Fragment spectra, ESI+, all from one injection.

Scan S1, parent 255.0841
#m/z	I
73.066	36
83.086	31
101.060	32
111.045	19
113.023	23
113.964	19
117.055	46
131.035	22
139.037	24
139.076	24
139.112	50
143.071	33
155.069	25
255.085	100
Low-mass fragments fit 117.055 C5H9O3+, 111.045 C6H7O2+, 101.060 C5H9O2+, 83.086 C6H11+, 73.066 C4H9O+. Candidate ion formulas, none certain: C10H16NaO6+ (score 0.11, explains 83%). Eluted at 4.7 min.

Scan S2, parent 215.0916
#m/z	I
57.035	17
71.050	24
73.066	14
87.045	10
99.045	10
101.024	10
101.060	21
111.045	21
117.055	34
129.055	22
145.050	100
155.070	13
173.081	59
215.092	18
Losses from the precursor: C2H2O to 173.081, C2H4O2 to 155.070. Peaks explained: 173.081 C8H13O4+, 145.050 C6H9O4+, 129.055 C6H9O3+, 117.055 C5H9O3+, 111.045 C6H7O2+, 71.050 C4H7O+. Ion formula probably C10H15O5+. Estimated probability 0.83. Eluted at 4.7 min.

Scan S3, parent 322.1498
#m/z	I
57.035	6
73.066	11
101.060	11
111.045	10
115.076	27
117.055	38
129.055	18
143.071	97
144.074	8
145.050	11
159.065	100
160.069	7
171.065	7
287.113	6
Fragments: 159.065 C7H11O4+, 129.055 C6H9O3+, 117.055 C5H9O3+, 115.076 C6H11O2+. Ion formula probably C13H24NO8+. Estimated probability 0.55. Eluted at 4.7 min.

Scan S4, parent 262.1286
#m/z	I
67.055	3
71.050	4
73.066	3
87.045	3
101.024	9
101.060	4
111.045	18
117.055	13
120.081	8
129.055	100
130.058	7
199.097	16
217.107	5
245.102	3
Ion C11H20NO6+, likely [M+NH4]+ of C11H16O6; structure open. Estimated probability 0.75. Eluted at 4.7 min.

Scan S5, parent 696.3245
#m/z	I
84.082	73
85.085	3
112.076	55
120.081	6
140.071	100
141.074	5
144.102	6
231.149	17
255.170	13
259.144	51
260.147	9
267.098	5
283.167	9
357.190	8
Low-mass fragments fit 140.071 C7H10NO2+, 120.081 C8H10N+, 112.076 C6H10NO+, 84.082 C5H10N+. Often a marker: 84.082 (lysine or pipecolate immonium); isomers are possible. Eluted at 4.7 min.

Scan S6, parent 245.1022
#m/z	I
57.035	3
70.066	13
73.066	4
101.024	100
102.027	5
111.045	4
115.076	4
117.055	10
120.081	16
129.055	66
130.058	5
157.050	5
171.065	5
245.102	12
Low-mass fragments fit 129.055 C6H9O3+, 120.081 C8H10N+, 117.055 C5H9O3+, 101.024 C4H5O3+. Often a marker: 120.081 (phenylalanine immonium); isomers are possible. Eluted at 4.7 min.

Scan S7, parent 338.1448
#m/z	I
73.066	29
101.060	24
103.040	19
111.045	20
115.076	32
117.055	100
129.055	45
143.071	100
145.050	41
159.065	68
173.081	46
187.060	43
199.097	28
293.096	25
Candidate ion formulas, none certain: C13H24NO9+ (score 0.75, explains 84%). If C13H24NO9+: fragment formulas: 173.081 C8H13O4+, 159.065 C7H11O4+, 117.055 C5H9O3+. Eluted at 4.7 min.

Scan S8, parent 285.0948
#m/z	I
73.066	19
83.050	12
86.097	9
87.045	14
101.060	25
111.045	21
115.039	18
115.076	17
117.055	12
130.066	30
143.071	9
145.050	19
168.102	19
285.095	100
Low-mass fragments fit 130.066 C9H8N+, 115.076 C6H11O2+, 115.039 C5H7O3+, 111.045 C6H7O2+, 101.060 C5H9O2+. Often a marker: 130.066 (indole methylene); isomers are possible. Eluted at 4.7 min.

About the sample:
Source: Fusarium fujikuroi
Acquired on: Q Exactive
Study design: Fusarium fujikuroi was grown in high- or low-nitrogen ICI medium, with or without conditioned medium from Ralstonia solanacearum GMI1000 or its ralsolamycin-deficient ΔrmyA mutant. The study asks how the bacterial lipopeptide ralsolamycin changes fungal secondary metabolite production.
Run details: treatment: unconditioned medium control; material: culture extract; medium: high-nitrogen ICI medium (60 mM NH4NO3)
Dataset: Fusarium
